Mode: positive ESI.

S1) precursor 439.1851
365.1482 = 100 = C21H21N2O4+ (C3H6O2 lost)
397.1743 = 31 = C22H25N2O5+ (C2H2O lost)
323.1377 = 22 = C19H19N2O3+
361.1532 = 13 = C22H21N2O3+ (C2H6O3 lost)
379.1634 = 8 = C22H23N2O4+ (C2H4O2 lost)
421.1710 = 8
407.1618 = 8
337.1524 = 7 = C20H21N2O3+
389.1488 = 7 = C23H21N2O4+ (CH6O2 lost)
243.1121 = 6 = C14H15N2O2+
347.1385 = 5 = C21H19N2O3+ (C3H8O3 lost)
Interpretation: Likely formula C24H26N2O6 ([M+H]+, ion C24H27N2O6+). Confidence 0.87. RT = 7.4 min

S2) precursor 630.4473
630.4452 = 100 = C36H60N3O6+ precursor
612.4338 = 51 = C36H58N3O5+ (H2O lost)
594.4241 = 20 = C36H56N3O4+ (2 H2O lost)
502.2679 = 15
215.1258 = 14
98.0959 = 10 = C6H12N+
168.1367 = 10 = C10H18NO+
304.1877 = 8
497.3298 = 6
276.1943 = 6 = C17H26NO2+
124.1112 = 5 = C8H14N+
258.1825 = 4
117.0537 = 4 = C5H9O3+
515.3392 = 4
Interpretation: Likely formula C36H59N3O6 ([M+H]+, ion C36H60N3O6+). Confidence 0.76. RT = 7.5 min.
Ranked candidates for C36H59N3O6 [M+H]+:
CCC1C=CCCC2(CC3CCC4C(C(=O)OCCCCCCCCCCCCCC(=O)[O-])C5(CCCC(C)O5)NC(=[N+]34)N2)O1: 18%
CC1NC(CC(CC=O)C2CCCC(CO)CCC(O)(CC(=O)O)CNC3(C)CCNC(Cc4cccc(c4)C2)C3)CCC1O (in silico): 10%
other: 72%

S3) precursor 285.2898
240.2312 = 100 = C15H30NO+ (C2H7N lost)
285.2888 = 98 = C17H37N2O+ precursor
147.0434 = 18
Interpretation: [M+H]+ of C17H36N2O; a weak lead is N-[3-(Dimethylamino)propyl]dodecanamide, CCCCCCCCCCCC(=O)NCCCN(C)C or something close to it. Class: Fatty Acyls. Confidence 0.65. RT = 7.4 min.
Ranked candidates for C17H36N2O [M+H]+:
N-[3-(Dimethylamino)propyl]dodecanamide, CCCCCCCCCCCC(=O)NCCCN(C)C: 65%
other: 35%

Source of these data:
Source given for the study: environmental samples
Mass spectrometer: LTQ Orbitrap Elite
This injection: material: seawater or river water; extract: PPL solid-phase extraction; latitude and longitude as deposited: 32.87 N, 117.26 W; setting: pier ocean water; method: LC-MS/MS positive mode, LTQ Orbitrap Elite
Title: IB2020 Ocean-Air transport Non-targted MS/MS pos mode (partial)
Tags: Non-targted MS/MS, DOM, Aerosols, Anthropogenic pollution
